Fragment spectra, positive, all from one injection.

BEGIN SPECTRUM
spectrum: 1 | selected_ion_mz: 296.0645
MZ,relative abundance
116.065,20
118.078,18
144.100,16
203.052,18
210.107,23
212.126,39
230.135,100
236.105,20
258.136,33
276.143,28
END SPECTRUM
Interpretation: Tentative composition C8H20KNO6P+. This scan alone may not settle the call. Some main peaks are unassigned, so the spectrum may be mixed. It comes off at 16 s.

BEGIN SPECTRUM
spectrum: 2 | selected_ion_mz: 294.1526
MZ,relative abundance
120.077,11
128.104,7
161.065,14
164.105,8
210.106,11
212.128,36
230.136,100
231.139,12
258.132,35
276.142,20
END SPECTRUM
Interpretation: Tentative composition C12H24NO7+. It comes off at 24 s.

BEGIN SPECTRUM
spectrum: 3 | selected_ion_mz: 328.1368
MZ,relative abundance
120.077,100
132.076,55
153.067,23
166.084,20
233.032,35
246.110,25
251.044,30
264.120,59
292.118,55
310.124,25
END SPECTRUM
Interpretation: Likely formula C15H21NO7 ([M+H]+, ion C15H22NO7+). It comes off at 30 s.

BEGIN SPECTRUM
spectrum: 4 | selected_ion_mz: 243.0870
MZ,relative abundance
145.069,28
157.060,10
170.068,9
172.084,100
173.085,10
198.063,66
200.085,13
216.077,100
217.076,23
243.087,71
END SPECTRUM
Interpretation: [M+H]+ of C12H10N4O2, probably lumichrome, Cc1cc2nc3[nH]c(=O)[nH]c(=O)c3nc2cc1C. Some main peaks are unassigned, so the spectrum may be mixed. It comes off at 203 s.

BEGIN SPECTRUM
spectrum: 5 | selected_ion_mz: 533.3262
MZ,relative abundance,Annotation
126.017,37,
147.999,23,
161.131,25,
199.144,28,C10H19N2O2+
208.057,26,
213.162,24,
337.253,63,
462.261,100,
463.275,23,C26H41NO4S+•
464.266,22,
END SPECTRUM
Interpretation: Tentatively Taurocholic acid, CC(CCC(=O)NCCS(=O)(=O)O)C1CCC2C3C(O)CC4CC(O)CCC4(C)C3CC(O)C12C or a related isomer (C26H45NO7S, [M+NH4]+). It comes off at 234 s.

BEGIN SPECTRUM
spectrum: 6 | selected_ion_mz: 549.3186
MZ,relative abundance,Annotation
227.138,16,C11H19N2O3+
253.157,14,C10H25N2O3S+
317.222,11,
335.234,100,
336.237,24,
352.156,11,
353.241,13,
460.252,43,C26H38NO4S+
461.255,12,
478.262,42,C26H40NO5S+
END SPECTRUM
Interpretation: Likely formula C26H45NO8S ([M+NH4]+, ion C26H49N2O8S+). It comes off at 240 s.
Possible structures for C26H45NO8S [M+NH4]+ (probability): CC(CCC(=O)NCCS(=O)(=O)O)C1CCC2C3C(O)CC4C(O)C(O)CCC4(C)C3CC(O)C12C, p=0.09 | CC(CCC(=O)NCCS(=O)(=O)O)C1CCC2(O)C3C(O)CC4CC(O)CC(O)C4(C)C3CCC12C, p=0.06 | CC(CCC(=O)NCCS(=O)(=O)O)C1CCC2C3C(O)CC4CC(O)CC(O)C4(C)C3CC(O)C12C (in silico), p=0.03 | something else, p=0.82

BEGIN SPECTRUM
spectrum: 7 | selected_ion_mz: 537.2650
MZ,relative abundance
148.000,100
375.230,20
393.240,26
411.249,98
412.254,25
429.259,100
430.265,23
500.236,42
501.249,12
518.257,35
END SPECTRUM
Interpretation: Tentatively CC(CCC(=O)NCCS(=O)(=O)O)C1CCC2C3C(O)CC4CC(=O)CCC4(C)C3CC(O)C12C or a related isomer (C26H43NO7S, [M+Na]+). The selected precursor is its M+1 isotope peak. It comes off at 244 s.

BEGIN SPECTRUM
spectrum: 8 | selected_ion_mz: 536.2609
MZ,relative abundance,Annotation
148.000,100,C5H3NNaO3+
375.228,10,
393.236,20,
411.245,63,C22H37NO4S+•
412.250,15,
429.258,32,
430.272,12,C24H41NNaO2S+
500.242,19,
501.261,11,
518.244,19,
END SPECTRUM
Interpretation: Tentative composition C26H43NNaO7S+. Likely class: Steroids and steroid derivatives. It comes off at 247 s.

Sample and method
Source given for the study: animalia
Mass spectrometer: maXis
Preparation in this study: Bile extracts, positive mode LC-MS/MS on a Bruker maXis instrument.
Method: positive mode LC-MS/MS, maXis
Material: bile
Title: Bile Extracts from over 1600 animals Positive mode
Keywords: Bile Acids, Animals, Bile Salts
